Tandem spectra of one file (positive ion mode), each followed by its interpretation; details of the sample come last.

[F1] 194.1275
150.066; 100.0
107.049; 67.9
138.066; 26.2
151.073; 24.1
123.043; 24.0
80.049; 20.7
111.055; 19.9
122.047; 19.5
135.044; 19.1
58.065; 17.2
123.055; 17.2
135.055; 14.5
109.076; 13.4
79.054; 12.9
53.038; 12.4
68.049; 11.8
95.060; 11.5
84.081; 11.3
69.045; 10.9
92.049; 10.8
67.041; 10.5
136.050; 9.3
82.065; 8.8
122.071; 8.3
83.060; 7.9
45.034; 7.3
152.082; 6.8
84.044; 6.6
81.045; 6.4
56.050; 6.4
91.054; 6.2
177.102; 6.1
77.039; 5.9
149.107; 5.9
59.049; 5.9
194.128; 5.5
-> Ion formula probably C10H16N3O+. Retention time: 1.6 min.
Peak formulas, by exact mass: 194.128 C10H16N3O+ (precursor); 177.102 C10H13N2O+ (loss of NH3); 152.082 C7H10N3O+ (loss of C3H6); 150.066 C7H8N3O+ (loss of C3H8); 149.107 C9H13N2+ (loss of CH3NO); 138.066 C6H8N3O+ (loss of C4H8); 135.055 C7H7N2O+ (loss of C3H9N); 123.055 C6H7N2O+ (loss of C4H9N); 123.043 C5H5N3O+•; 122.071 C6H8N3+ (loss of C4H8O); 122.047 C6H6N2O+•; 111.055 C5H7N2O+ (loss of C5H9N); 109.076 C6H9N2+ (loss of C4H7NO); 107.049 C7H7O+ (loss of C3H9N3); 95.060 C5H7N2+ (loss of C5H9NO); 92.049 C6H6N+ (loss of C4H10N2O); 91.054 C7H7+ (loss of C3H9N3O); 84.081 C5H10N+ (loss of C5H6N2O); 84.044 C4H6NO+ (loss of C6H10N2); 83.060 C4H7N2+ (loss of C6H9NO); 82.065 C5H8N+ (loss of C5H8N2O); 81.045 C4H5N2+ (loss of C6H11NO); 80.049 C5H6N+ (loss of C5H10N2O); 79.054 C6H7+ (loss of C4H9N3O); 77.039 C6H5+ (loss of C4H11N3O); 69.045 C3H5N2+ (loss of C7H11NO); 68.049 C4H6N+ (loss of C6H10N2O); 59.049 C3H7O+ (loss of C7H9N3); 58.065 C3H8N+ (loss of C7H8N2O); 56.050 C3H6N+ (loss of C7H10N2O); 53.038 C4H5+ (loss of C6H11N3O); 45.034 C2H5O+ (loss of C8H11N3)

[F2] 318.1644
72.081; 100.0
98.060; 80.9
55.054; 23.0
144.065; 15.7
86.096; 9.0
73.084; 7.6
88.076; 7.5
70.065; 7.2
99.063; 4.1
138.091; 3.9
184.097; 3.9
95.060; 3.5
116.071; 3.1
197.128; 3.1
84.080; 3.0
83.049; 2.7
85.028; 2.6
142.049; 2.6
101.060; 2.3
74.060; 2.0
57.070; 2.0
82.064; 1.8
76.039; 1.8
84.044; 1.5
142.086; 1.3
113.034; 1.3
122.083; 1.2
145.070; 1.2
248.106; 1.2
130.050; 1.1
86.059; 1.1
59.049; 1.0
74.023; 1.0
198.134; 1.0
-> Ion C13H24N3O6+, likely [M+H]+ of C13H23N3O6; structure open. Retention time: 1.5 min.
Peak formulas, by exact mass: 144.065 C6H10NO3+ (loss of C7H14N2O3); 98.060 C5H8NO+; 88.076 C4H10NO+; 86.096 C5H12N+; 72.081 C4H10N+; 70.065 C4H8N+; 55.054 C4H7+

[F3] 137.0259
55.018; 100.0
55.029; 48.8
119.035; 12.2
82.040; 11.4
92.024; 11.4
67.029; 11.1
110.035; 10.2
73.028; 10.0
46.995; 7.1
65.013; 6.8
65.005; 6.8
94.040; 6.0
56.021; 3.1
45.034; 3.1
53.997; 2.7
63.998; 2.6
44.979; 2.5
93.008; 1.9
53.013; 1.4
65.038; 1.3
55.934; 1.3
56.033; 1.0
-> Tentatively 3-methylsulfinylpropanoic acid, C[S+]([O-])CCC(=O)O (C4H8O3S, [M+H]+). Some main peaks are unassigned, so the spectrum may be mixed. Retention time: 1.0 min.

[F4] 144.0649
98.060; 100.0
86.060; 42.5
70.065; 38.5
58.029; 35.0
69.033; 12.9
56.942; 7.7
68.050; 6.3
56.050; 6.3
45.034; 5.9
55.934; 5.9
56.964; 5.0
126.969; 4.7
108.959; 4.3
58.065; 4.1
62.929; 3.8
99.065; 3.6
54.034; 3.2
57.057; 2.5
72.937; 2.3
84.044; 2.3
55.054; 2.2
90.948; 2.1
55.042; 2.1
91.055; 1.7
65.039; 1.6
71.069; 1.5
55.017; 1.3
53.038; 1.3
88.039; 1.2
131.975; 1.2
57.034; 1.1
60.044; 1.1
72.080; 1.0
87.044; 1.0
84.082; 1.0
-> Ion C6H10NO3+, likely [M+H]+ of C6H9NO3; structure open. Retention time: 1.3 min.
Peak formulas, by exact mass: 98.060 C5H8NO+ (loss of CH2O2); 86.060 C4H8NO+ (loss of C2H2O2); 70.065 C4H8N+ (loss of C2H2O3); 69.033 C4H5O+ (loss of C2H5NO2); 68.050 C4H6N+ (loss of C2H4O3); 58.065 C3H8N+ (loss of C3H2O3); 58.029 C2H4NO+ (loss of C4H6O2); 56.050 C3H6N+ (loss of C3H4O3); 45.034 C2H5O+ (loss of C4H5NO2)

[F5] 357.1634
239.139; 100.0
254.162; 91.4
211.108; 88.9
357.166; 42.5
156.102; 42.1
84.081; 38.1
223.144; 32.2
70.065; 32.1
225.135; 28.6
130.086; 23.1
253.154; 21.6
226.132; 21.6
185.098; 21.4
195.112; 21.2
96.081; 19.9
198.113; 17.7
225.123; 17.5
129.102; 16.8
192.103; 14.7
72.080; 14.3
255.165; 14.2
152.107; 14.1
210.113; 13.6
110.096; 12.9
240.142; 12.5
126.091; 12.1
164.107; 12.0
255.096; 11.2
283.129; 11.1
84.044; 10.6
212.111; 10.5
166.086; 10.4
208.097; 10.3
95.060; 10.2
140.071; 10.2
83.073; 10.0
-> Ion formula probably C16H25N2O7+. Retention time: 1.4 min.
Peak formulas, by exact mass: 357.166 C16H25N2O7+ (precursor); 283.129 C13H19N2O5+ (loss of C3H6O2); 255.096 C11H15N2O5+ (loss of C5H10O2); 254.162 C13H22N2O3+•; 253.154 C13H21N2O3+ (loss of C3H4O4); 239.139 C12H19N2O3+ (loss of C4H6O4); 226.132 C11H18N2O3+•; 225.135 C12H19NO3+•; 225.123 C11H17N2O3+ (loss of C5H8O4); 223.144 C12H19N2O2+ (loss of C4H6O5); 211.108 C10H15N2O3+ (loss of C6H10O4); 208.097 C11H14NO3+ (loss of C5H11NO4); 198.113 C10H16NO3+ (loss of C6H9NO4); 195.112 C10H15N2O2+ (loss of C6H10O5); 192.103 C11H14NO2+ (loss of C5H11NO5); 166.086 C9H12NO2+ (loss of C7H13NO5); 164.107 C10H14NO+ (loss of C6H11NO6); 156.102 C8H14NO2+; 152.107 C9H14NO+; 140.071 C7H10NO2+; 130.086 C6H12NO2+; 129.102 C6H13N2O+; 126.091 C7H12NO+; 110.096 C7H12N+; 96.081 C6H10N+; 95.060 C5H7N2+; 84.081 C5H10N+; 84.044 C4H6NO+; 72.080 C4H10N+; 70.065 C4H8N+

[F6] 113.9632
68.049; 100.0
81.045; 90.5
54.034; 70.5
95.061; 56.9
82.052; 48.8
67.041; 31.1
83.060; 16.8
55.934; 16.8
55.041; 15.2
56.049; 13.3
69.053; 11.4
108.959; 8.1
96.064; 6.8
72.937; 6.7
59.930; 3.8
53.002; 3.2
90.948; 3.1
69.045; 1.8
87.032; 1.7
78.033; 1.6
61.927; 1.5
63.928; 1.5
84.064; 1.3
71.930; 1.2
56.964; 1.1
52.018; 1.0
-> No formula scored well. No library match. Retention time: 0.6 min.

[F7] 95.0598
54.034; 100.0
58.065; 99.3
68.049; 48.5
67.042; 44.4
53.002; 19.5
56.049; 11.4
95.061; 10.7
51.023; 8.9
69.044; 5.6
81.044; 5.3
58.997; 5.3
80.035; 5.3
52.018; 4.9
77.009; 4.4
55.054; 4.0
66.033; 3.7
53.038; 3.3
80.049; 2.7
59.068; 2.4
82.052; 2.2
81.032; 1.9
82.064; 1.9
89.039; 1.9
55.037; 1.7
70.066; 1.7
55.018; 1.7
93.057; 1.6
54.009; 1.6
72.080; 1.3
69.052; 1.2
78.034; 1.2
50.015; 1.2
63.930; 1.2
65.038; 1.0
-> Ion formula probably C5H7N2+. Retention time: 0.6 min.
Peak formulas, by exact mass: 81.044 C4H5N2+ (loss of CH2); 68.049 C4H6N+ (loss of HCN); 56.049 C3H6N+ (loss of C2HN); 55.054 C4H7+ (loss of CN2); 54.034 C3H4N+ (loss of C2H3N); 52.018 C3H2N+ (loss of C2H5N); 51.023 C4H3+ (loss of CH4N2)

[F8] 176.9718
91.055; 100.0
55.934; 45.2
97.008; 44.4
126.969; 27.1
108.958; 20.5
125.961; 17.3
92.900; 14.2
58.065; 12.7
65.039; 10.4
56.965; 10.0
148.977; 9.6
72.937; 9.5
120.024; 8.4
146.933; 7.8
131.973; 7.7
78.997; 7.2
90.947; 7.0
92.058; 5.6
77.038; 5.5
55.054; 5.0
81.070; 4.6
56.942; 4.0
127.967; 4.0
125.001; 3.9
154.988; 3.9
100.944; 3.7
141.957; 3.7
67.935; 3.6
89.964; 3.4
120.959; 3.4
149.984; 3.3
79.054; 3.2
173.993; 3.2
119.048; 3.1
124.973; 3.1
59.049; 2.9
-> Losses from the precursor: HPO3 to 97.008. No formula scored well. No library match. Retention time: 0.5 min.

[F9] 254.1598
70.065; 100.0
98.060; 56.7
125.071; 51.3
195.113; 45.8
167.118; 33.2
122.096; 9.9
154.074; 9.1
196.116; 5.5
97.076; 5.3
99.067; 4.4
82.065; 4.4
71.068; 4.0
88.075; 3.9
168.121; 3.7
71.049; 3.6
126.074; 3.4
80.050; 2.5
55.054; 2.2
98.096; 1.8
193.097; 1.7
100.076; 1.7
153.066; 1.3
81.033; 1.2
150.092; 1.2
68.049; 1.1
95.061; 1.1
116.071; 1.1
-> Tentatively Verpacamide A, NC(N)=NCCCC1NC(=O)C2CCCN2C1=O or a related isomer (C11H19N5O2, [M+H]+). Retention time: 1.3 min.
Peak formulas, by exact mass: 195.113 C10H15N2O2+ (loss of CH5N3); 167.118 C9H15N2O+ (loss of C2H5N3O); 125.071 C6H9N2O+ (loss of C5H11N3O); 122.096 C8H12N+ (loss of C3H8N4O2); 98.060 C5H8NO+ (loss of C6H12N4O); 97.076 C5H9N2+ (loss of C6H11N3O2); 82.065 C5H8N+ (loss of C6H12N4O2); 70.065 C4H8N+ (loss of C7H12N4O2)
Candidates for C11H19N5O2 [M+H]+, with the chance of each: Verpacamide A, NC(N)=NCCCC1NC(=O)C2CCCN2C1=O, p=0.68; not listed, p=0.32

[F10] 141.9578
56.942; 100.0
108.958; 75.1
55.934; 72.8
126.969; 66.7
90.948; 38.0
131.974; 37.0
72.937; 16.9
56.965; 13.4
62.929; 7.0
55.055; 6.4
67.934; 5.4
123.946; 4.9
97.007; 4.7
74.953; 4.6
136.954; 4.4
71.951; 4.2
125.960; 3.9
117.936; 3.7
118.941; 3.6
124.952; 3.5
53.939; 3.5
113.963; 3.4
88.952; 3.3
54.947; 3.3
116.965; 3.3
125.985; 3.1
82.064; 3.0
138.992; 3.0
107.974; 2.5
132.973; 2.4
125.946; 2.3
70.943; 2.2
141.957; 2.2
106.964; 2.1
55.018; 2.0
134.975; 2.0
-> Reads as inorganic or metal-containing ion. Retention time: 0.6 min.

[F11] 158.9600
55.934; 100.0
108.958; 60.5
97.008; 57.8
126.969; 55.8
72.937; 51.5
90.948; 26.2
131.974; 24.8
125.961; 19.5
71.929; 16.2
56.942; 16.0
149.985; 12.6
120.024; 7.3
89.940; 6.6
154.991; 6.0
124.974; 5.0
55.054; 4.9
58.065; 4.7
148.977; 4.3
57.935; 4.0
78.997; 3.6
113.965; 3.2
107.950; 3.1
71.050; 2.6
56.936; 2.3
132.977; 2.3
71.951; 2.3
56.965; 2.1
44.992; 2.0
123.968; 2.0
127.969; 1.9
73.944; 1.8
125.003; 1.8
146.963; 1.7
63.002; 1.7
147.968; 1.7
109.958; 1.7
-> Reads as inorganic or metal-containing ion. Retention time: 0.5 min.

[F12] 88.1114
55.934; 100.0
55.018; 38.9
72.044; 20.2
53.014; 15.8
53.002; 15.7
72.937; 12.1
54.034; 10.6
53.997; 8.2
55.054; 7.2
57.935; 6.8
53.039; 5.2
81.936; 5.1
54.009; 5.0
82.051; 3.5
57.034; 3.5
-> No formula scored well. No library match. Retention time: 1.6 min.

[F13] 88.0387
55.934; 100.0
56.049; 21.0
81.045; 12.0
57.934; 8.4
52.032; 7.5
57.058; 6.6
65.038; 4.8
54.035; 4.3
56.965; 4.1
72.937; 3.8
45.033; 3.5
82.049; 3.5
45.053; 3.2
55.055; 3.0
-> Ion formula probably C3H6NO2+. Some main peaks are unassigned, so the spectrum may be mixed. Retention time: 1.1 min.

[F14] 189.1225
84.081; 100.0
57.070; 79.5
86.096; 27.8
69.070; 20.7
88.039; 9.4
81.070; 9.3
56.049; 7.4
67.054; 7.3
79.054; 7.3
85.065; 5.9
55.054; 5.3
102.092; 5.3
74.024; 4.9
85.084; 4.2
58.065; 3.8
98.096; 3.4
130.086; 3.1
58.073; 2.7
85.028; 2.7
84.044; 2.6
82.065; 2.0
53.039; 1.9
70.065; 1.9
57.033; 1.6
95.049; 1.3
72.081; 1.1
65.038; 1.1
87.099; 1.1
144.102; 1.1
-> Ion C8H17N2O3+, likely [M+H]+ of C8H16N2O3; structure open. Retention time: 1.3 min.
Peak formulas, by exact mass: 102.092 C5H12NO+ (loss of C3H5NO2); 88.039 C3H6NO2+ (loss of C5H11NO); 86.096 C5H12N+ (loss of C3H5NO3); 85.065 C5H9O+ (loss of C3H8N2O2); 84.081 C5H10N+ (loss of C3H7NO3); 81.070 C6H9+ (loss of C2H8N2O3); 79.054 C6H7+ (loss of C2H10N2O3); 74.024 C2H4NO2+ (loss of C6H13NO); 69.070 C5H9+ (loss of C3H8N2O3); 67.054 C5H7+ (loss of C3H10N2O3); 57.070 C4H9+ (loss of C4H8N2O3); 56.049 C3H6N+ (loss of C5H11NO3); 55.054 C4H7+ (loss of C4H10N2O3)

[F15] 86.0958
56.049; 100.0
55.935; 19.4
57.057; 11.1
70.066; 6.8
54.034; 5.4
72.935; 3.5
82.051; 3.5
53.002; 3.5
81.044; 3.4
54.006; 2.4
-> Ion formula probably C5H12N+. Possibly formed in the source. Retention time: 1.1 min.
Peak formulas, by exact mass: 70.066 C4H8N+ (loss of CH4); 56.049 C3H6N+ (loss of C2H6)

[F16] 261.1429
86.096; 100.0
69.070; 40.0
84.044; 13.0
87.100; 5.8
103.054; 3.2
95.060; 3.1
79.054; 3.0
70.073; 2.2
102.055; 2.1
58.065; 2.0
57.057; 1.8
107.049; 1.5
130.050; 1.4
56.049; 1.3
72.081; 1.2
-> Tentatively Leu-Glu, CC(C)CC(N)C(=O)NC(CCC(=O)O)C(=O)O or a related isomer (C11H20N2O5, [M+H]+). Retention time: 1.2 min.
Peak formulas, by exact mass: 86.096 C5H12N+ (loss of C6H9NO5); 84.044 C4H6NO+ (loss of C7H15NO4); 69.070 C5H9+ (loss of C6H12N2O5)
Candidates for C11H20N2O5 [M+H]+, with the chance of each: Leu-Glu, CC(C)CC(N)C(=O)NC(CCC(=O)O)C(=O)O, p=0.56; not listed, p=0.44

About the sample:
Organism or sample type: Scopalina hapalia
Preparation in this study: Lyophilized sponge extracted with CH2Cl2/CH3OH (1:1), nonpolar lipids removed, fractionated by MPLC; UHPLC-HRMS/MS in positive mode on a Bruker instrument.
Method: UHPLC-HRMS/MS positive mode
Extract: dichloromethane-methanol (1:1) crude extract
Material: marine sponge
Data set: Scopalina crude extracts
